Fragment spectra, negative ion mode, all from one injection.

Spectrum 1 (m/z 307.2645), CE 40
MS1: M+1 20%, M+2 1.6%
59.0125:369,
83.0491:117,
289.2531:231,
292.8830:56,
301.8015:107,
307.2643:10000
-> Ion formula C20H35O2-; adduct and structure open. tR 3.3 min.

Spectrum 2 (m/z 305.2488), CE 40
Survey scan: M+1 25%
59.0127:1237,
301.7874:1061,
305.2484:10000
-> Ion formula probably C20H33O2-. This scan alone may not settle the call. tR 3.3 min.

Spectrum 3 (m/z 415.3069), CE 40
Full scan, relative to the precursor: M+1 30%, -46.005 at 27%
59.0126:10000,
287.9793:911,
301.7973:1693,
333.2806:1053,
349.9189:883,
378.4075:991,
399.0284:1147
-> Ion formula probably C23H43O6-. tR 3.3 min.

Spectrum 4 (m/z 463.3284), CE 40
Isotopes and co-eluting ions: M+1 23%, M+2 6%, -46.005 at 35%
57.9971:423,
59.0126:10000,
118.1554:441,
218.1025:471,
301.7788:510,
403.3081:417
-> Ion formula probably C24H47O8-. This scan alone may not settle the call. tR 3.4 min.

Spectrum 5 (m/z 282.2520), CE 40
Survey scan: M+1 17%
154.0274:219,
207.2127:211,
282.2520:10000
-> Ion formula probably C18H33O2-. The selected precursor is its M+1 isotope peak. tR 3.4 min.

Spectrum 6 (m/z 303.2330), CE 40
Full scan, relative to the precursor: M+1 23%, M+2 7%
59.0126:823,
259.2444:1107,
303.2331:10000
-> Ion formula C20H31O2-; adduct and structure open. This scan alone may not settle the call. tR 3.4 min.

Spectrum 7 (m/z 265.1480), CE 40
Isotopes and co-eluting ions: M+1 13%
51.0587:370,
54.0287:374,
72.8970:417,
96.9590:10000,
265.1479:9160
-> Ion formula probably C12H25O4S-. tR 3.4 min.

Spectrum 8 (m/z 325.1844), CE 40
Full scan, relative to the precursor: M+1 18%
61.9870:410,
98.0248:354,
128.8369:393,
183.0115:3433 "C8H7O3S- (C10H22 lost)",
301.7770:497,
325.1844:10000 "C18H29O3S- precursor"
-> Ion formula C18H29O3S-; adduct and structure open. Class: Benzene and substituted derivatives. This scan alone may not settle the call. tR 3.4 min.

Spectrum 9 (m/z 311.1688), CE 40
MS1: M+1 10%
123.9251:336,
183.0115:3826 "C8H7O3S- (C9H20 lost)",
232.9422:362,
276.1915:367,
301.7984:2129,
311.1683:10000 "C17H27O3S- precursor"
-> Ion formula probably C17H27O3S-. tR 3.4 min.
Structure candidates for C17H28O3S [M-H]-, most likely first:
C11-LAS, CCCCCCC(CCCC)c1ccc(S(=O)(=O)O)cc1, p=0.25
4-undecan-3-ylbenzenesulfonic acid, CCCCCCCCC(CC)c1ccc(S(=O)(=O)O)cc1, p=0.03
something else, p=0.72

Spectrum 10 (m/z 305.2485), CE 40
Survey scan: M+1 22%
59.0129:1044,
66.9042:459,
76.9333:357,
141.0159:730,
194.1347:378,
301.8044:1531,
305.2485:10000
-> Ion formula probably C20H33O2-. This scan alone may not settle the call. tR 3.4 min.

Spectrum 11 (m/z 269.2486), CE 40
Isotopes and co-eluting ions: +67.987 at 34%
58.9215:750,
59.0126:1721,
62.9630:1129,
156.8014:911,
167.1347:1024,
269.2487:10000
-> Ion formula probably C17H33O2-. This scan alone may not settle the call. tR 3.4 min.

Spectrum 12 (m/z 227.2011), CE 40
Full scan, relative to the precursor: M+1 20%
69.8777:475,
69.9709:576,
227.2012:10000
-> Ion formula C14H27O2-; adduct and structure open. Possibly formed in the source. tR 3.4 min.

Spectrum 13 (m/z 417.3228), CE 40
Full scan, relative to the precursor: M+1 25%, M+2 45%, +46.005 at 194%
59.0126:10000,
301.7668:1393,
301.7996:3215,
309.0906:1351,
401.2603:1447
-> Ion formula probably C23H45O6-. This scan alone may not settle the call. tR 3.4 min.

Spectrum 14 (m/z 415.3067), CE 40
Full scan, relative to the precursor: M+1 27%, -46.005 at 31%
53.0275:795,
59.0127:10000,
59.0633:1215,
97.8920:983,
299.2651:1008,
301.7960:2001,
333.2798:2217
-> Ion formula probably C23H43O6-. This scan alone may not settle the call. tR 3.4 min.

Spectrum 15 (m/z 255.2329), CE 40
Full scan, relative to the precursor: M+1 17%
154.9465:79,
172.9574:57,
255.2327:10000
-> Ion formula probably C16H31O2-. Possibly formed in the source. tR 3.4 min.

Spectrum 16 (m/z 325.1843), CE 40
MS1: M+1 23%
109.8987:433,
183.0113:4014 "C8H7O3S- (C10H22 lost)",
235.8019:480,
253.2569:437,
301.7982:681,
325.1845:10000 "C18H29O3S- precursor"
-> C18H29O3S-; most likely C18H30O3S as [M-H]-. No structure assigned. Class: Benzene and substituted derivatives. This scan alone may not settle the call. tR 3.5 min.
Structure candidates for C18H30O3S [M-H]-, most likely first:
4-dodecan-3-ylbenzenesulfonic acid, CCCCCCCCCC(CC)c1ccc(S(=O)(=O)O)cc1, p=0.16
4-dodecan-6-ylbenzenesulfonic acid, CCCCCCC(CCCCC)c1ccc(S(=O)(=O)O)cc1, p=0.11
4-dodecan-2-ylbenzenesulfonic acid, CCCCCCCCCCC(C)c1ccc(S(=O)(=O)O)cc1, p=0.06
Dodecylbenzenesulfonic acid, CCCCCCCCCCCCc1ccc(S(=O)(=O)O)cc1, p=0.05
something else, p=0.62

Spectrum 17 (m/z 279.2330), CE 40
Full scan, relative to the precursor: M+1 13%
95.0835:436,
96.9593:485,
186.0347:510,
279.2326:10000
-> Ion formula probably C18H31O2-. tR 3.5 min.

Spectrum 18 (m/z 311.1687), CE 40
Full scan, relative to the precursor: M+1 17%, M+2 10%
183.0112:4197 "C8H7O3S- (C9H20 lost)",
184.0206:448 "C8H8O3S-•",
197.9920:341,
301.7863:903,
311.1682:10000 "C17H27O3S- precursor"
-> Ion formula probably C17H27O3S-. tR 3.5 min.
Structure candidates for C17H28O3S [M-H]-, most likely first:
4-undecan-3-ylbenzenesulfonic acid, CCCCCCCCC(CC)c1ccc(S(=O)(=O)O)cc1, p=0.24
4-undecylbenzenesulfonic acid, CCCCCCCCCCCc1ccc(S(=O)(=O)O)cc1, p=0.06
something else, p=0.70

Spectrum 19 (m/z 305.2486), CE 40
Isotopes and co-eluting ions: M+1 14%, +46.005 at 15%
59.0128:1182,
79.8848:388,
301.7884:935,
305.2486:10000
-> Ion formula probably C20H33O2-. This scan alone may not settle the call. tR 3.5 min.

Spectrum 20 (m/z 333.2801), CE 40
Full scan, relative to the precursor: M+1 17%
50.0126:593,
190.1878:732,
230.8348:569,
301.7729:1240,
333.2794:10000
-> Ion formula probably C22H37O2-. tR 3.5 min.

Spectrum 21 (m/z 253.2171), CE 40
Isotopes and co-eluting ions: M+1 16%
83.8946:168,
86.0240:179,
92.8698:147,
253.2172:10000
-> Ion formula probably C16H29O2-. This scan alone may not settle the call. tR 3.5 min.

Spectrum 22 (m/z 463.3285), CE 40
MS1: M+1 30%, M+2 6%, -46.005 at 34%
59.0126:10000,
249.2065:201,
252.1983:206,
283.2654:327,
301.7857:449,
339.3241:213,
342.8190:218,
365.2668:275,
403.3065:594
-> Ion formula probably C24H47O8-. This scan alone may not settle the call. tR 3.5 min.

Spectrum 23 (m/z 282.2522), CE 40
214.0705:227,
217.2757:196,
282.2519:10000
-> Ion formula probably C18H33O2-. The selected precursor is its M+1 isotope peak. tR 3.5 min.

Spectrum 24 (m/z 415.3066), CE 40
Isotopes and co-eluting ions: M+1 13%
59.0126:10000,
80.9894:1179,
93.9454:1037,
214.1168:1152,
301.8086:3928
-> Ion formula probably C23H43O6-. This scan alone may not settle the call. tR 3.5 min.

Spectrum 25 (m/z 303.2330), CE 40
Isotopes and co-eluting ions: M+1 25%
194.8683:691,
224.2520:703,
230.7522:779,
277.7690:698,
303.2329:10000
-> Ion formula probably C20H31O2-. tR 3.5 min.

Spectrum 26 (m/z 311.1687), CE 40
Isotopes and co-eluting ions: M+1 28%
64.0431:432,
124.8469:287,
183.0111:3684 "C8H7O3S- (C9H20 lost)",
184.0206:478 "C8H8O3S-•",
301.8033:560,
311.1686:10000 "C17H27O3S- precursor"
-> C17H27O3S-; most likely C17H28O3S as [M-H]-. No structure assigned. tR 3.5 min.
Structure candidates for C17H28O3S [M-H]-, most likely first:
4-undecan-3-ylbenzenesulfonic acid, CCCCCCCCC(CC)c1ccc(S(=O)(=O)O)cc1, p=0.27
C11-LAS, CCCCCCC(CCCC)c1ccc(S(=O)(=O)O)cc1, p=0.10
4-undecylbenzenesulfonic acid, CCCCCCCCCCCc1ccc(S(=O)(=O)O)cc1, p=0.06
something else, p=0.57

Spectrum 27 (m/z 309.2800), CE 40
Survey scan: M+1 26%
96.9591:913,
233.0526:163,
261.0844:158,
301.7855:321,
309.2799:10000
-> Ion formula probably C20H37O2-. tR 3.5 min.

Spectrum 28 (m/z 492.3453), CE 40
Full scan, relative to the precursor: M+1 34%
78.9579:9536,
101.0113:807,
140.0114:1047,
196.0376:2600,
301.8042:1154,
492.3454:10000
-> Ion formula C25H51NO6P-; adduct and structure open. This scan alone may not settle the call. tR 3.5 min.

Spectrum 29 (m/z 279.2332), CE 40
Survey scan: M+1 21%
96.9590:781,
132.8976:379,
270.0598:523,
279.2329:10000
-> Ion formula probably C18H31O2-. tR 3.5 min.

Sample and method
Source: Homo sapiens
Mass spectrometer: Thermo Q Exactive HF hybrid Orbitrap
This injection: material: A549 cells; treatment: mock infection (DMEM only); time: 4 days; strain: A549
Title: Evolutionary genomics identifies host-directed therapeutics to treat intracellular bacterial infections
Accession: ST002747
